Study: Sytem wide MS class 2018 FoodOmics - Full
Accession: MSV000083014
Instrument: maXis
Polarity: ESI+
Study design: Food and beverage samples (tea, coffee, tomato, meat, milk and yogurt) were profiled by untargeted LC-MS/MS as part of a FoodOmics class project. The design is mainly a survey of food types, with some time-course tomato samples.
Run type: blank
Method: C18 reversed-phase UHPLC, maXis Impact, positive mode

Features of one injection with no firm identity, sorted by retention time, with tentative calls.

add_spectrum(spectrum_id="S1", precursor=778.5359, retention_time_s=615, data=[(184.0737, 100.00, "C5H15NO4P+"), (146.9821, 12.60), (721.4738, 6.99), (597.4863, 5.36), (778.5313, 4.71, "precursor"), (595.4679, 4.37, "C32H68O7P+"), (598.4884, 3.49), (575.5035, 3.47), (185.0746, 3.44), (719.4623, 3.31), (124.9998, 3.18)])
-> Likely formula C44H76NO8P ([M+H]+, ion C44H77NO8P+).

add_spectrum(spectrum_id="S2", precursor=751.5260, retention_time_s=625, data=[(184.0737, 100.00, "C5H15NO4P+"), (148.9964, 35.03), (748.4957, 19.59), (622.4887, 12.05), (749.4995, 10.01), (600.5050, 8.40), (625.5103, 7.16, "C36H70N2O4P+"), (601.5120, 6.67, "C34H69N2O6+"), (468.2536, 6.08), (623.5013, 5.55), (167.0097, 4.79), (576.5037, 4.47)])
-> Likely the lipid PS 32:1 (C38H72NO10P, [M+NH4]+).

add_spectrum(spectrum_id="S3", precursor=719.4604, retention_time_s=631, data=[(597.4865, 100.00, "C37H66NaO4+"), (575.5020, 71.78), (148.9979, 42.85, "C2H7NaO4P+"), (576.5071, 23.85), (598.4922, 22.29), (595.4673, 20.42, "C37H64NaO4+"), (621.4942, 12.27), (622.4820, 10.83), (261.2234, 10.40), (599.5065, 10.15), (263.2340, 9.34, "C16H32NaO+"), (573.4868, 8.72), (109.1031, 8.65), (337.2712, 8.53, "C19H38NaO3+")])
-> Likely formula C39H69O8P ([M+Na]+, ion C39H69NaO8P+). This scan alone may not settle the call.

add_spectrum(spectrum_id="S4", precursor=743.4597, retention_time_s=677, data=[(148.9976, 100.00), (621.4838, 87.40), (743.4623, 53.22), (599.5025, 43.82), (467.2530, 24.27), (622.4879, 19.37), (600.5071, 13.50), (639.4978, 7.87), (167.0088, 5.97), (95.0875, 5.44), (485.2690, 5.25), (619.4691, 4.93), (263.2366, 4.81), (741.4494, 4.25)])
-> Formula candidates: C41H69NaO8P+ (89% of fragment height). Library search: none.

add_spectrum(spectrum_id="S5", precursor=721.4768, retention_time_s=678, data=[(148.9976, 100.00, "C2H7NaO4P+"), (721.4767, 54.64, "precursor"), (599.5021, 50.05, "C37H68NaO4+"), (595.4705, 40.45), (718.4463, 23.51), (596.4751, 22.46), (597.4838, 21.42, "C37H66NaO4+"), (574.4924, 14.42), (573.4838, 13.51), (719.4475, 12.33), (575.4995, 10.75), (600.5042, 10.38), (263.2382, 8.09, "C18H31O+"), (467.2535, 7.62)])
-> Likely CCC=CCC=CCC=CCCCCCCCC(=O)OC(COC(=O)CCCCCCCCCCCCCCC)COP(=O)(O)OCC or a close isomer (C39H71O8P, [M+Na]+).
Candidates for C39H71O8P [M+Na]+, with the chance of each: CCC=CCC=CCC=CCCCCCCCC(=O)OC(COC(=O)CCCCCCCCCCCCCCC)COP(=O)(O)OCC 0.21; CCCC=CCC=CCCCCCCCC(=O)OC(COC(=O)CCCCCCCC=CCCCCCCCC)COP(=O)(O)OCC 0.04; CCC=CCC=CCC=CCCCCCCCCCC(=O)OC(COC(=O)CCCCCCCCCCCCC)COP(=O)(O)OCC 0.03; something else 0.72

add_spectrum(spectrum_id="S6", precursor=725.5079, retention_time_s=688, data=[(599.5001, 100.00, "C39H67O4+"), (148.9979, 82.32), (723.4883, 64.40), (600.5048, 59.42), (597.4847, 50.49), (575.5002, 30.27, "C37H67O4+"), (598.4857, 20.30), (95.0852, 19.53, "C7H11+"), (596.4689, 18.95), (337.2733, 17.48, "C21H37O3+"), (722.4833, 16.97), (109.1024, 16.91), (263.2319, 16.39), (183.0443, 14.72, "C12H7O2+")])
-> Likely formula C41H73O8P ([M+H]+, ion C41H74O8P+).
Candidates for C41H73O8P [M+H]+, with the chance of each: CCCCCC=CCC=CCCCCCCCC(=O)OCC(COP(=O)(O)OCC)OC(=O)CCCCCCCC=CCC=CCCCCC 0.30; CCC=CCC=CCC=CCCCCCCCCCC(=O)OC(COC(=O)CCCCCCCC=CCCCCCC)COP(=O)(O)OCC 0.07; CCCCC=CCC=CCCCCCCCC(=O)OCC(COP(=O)(O)OCC)OC(=O)CCCCCCCC=CCC=CCCCCCC 0.03; something else 0.60

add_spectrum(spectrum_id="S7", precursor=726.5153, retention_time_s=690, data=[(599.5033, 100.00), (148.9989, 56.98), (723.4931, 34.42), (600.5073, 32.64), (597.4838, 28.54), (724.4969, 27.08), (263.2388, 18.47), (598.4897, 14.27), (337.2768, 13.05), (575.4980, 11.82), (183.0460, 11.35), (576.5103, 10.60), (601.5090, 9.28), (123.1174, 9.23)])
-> Tentatively CCC=CCC=CCC=CCCCCCC(=O)OC(COC(=O)CCCCCCCCCC=CCCCCCCCC)COP(=O)(O)OCC or a related isomer (C41H73O8P, [M+H]+). The selected precursor is its M+1 isotope peak.

add_spectrum(spectrum_id="S8", precursor=747.4929, retention_time_s=713, data=[(745.4749, 100.00), (148.9976, 99.95, "C2H7NaO4P+"), (747.4922, 96.04, "precursor"), (621.4843, 82.57), (622.4898, 41.77), (599.5053, 28.03, "C39H67O4+"), (467.2533, 26.66), (744.4601, 26.25), (301.2122, 15.21, "C18H30NaO2+"), (600.5043, 14.70), (489.2339, 9.54), (623.4929, 9.01), (468.2551, 8.14), (465.2350, 7.24, "C23H39NaO6P+")])
-> Ion formula C41H73NaO8P+; adduct and structure open.
